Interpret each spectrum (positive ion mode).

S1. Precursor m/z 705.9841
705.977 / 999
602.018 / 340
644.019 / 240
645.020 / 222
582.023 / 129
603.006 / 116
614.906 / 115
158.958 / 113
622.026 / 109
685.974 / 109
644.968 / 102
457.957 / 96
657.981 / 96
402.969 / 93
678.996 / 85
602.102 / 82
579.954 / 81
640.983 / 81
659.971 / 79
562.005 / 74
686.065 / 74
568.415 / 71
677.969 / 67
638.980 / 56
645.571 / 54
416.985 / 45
Losses from the precursor: HF to 685.974, CH4S to 657.981. No formula scored well. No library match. Eluted at 96 s.

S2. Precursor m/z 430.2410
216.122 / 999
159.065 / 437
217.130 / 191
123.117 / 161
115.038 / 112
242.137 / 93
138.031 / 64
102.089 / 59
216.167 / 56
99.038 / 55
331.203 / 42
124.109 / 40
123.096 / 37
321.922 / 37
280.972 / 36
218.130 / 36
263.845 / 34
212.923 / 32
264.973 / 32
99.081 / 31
Likely COC(=O)CCC(=O)OCCN1C(C)(C)CC(OC(=O)CCC(=O)OC)CC1(C)C (C21H35NO8, [M+H]+). Estimated probability 0.76. Eluted at 197 s.
Annotated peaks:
  115.038: C5H7O3+ (*C(=O)CCC(=O)OC)
  123.117: C9H15+
  159.065: C7H11O4+ (*CCOC(=O)CCC(=O)OC)
  216.122: C10H18NO4+
  242.137: C12H20NO4+
Ranked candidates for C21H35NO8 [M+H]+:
  COC(=O)CCC(=O)OCCN1C(C)(C)CC(OC(=O)CCC(=O)OC)CC1(C)C (0.76)
  none of these (0.24)

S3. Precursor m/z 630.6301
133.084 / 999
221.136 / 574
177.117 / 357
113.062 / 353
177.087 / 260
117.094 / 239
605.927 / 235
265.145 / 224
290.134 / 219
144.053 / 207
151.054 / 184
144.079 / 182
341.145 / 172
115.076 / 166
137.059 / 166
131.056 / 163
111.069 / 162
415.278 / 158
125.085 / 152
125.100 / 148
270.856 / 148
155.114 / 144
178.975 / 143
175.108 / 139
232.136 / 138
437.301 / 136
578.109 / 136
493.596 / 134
Small ions: 115.076 C6H11O2+. No formula scored well. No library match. Eluted at 263 s.

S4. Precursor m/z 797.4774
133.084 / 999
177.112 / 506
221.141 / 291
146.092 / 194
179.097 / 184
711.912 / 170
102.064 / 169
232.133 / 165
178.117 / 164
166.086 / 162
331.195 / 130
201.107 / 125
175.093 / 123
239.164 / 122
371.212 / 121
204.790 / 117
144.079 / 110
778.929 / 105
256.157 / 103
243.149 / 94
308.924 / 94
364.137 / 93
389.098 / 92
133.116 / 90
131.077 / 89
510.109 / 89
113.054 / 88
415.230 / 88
No formula scored well. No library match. Eluted at 280 s.

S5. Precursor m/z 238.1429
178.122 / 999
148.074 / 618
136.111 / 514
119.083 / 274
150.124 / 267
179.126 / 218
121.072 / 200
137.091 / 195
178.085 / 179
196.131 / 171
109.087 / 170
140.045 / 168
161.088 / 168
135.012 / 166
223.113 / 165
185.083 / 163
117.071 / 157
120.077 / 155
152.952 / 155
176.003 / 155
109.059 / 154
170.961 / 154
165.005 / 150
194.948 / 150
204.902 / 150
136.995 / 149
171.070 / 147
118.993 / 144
Tentative composition C13H20NO3+. Much of the strong signal is not assigned to this ion. Eluted at 316 s.

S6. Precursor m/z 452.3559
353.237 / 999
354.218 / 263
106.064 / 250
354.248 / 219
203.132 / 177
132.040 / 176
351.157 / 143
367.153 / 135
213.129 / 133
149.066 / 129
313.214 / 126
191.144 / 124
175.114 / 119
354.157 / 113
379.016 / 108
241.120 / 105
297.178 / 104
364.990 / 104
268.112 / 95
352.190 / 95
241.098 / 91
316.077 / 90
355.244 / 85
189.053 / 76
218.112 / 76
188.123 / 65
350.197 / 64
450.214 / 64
Tentative composition C30H46NO2+. A better scan would help confirm this. Estimated probability 0.74. Eluted at 349 s.
Annotated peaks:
  106.064: C7H8N+
  191.144: C13H19O+
  241.120: C16H17O2+
  313.214: C21H29O2+

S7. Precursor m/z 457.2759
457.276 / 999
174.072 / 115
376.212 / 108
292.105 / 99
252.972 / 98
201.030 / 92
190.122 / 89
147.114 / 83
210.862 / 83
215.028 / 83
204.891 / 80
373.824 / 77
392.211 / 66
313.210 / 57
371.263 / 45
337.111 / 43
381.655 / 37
Tentative composition C24H41O8+. A better scan would help confirm this. Eluted at 372 s.

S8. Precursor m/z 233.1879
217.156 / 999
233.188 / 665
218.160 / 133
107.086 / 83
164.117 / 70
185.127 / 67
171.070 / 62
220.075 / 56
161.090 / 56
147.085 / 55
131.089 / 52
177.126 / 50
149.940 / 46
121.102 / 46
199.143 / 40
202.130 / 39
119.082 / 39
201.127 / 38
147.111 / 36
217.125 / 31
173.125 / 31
Ion formula C16H25O+; adduct and structure open. A better scan would help confirm this. Much of the strong signal is not assigned to this ion. Eluted at 398 s.

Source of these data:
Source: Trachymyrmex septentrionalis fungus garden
Instrument: maXis
Preparation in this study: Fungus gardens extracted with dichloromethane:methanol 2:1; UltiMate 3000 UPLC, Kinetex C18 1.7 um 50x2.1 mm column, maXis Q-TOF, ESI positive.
Latitude and longitude as deposited: 34.39 N, 79.00 W
Method: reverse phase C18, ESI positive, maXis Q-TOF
Extract: dichloromethane-methanol 2:1
Material: fungus garden
Data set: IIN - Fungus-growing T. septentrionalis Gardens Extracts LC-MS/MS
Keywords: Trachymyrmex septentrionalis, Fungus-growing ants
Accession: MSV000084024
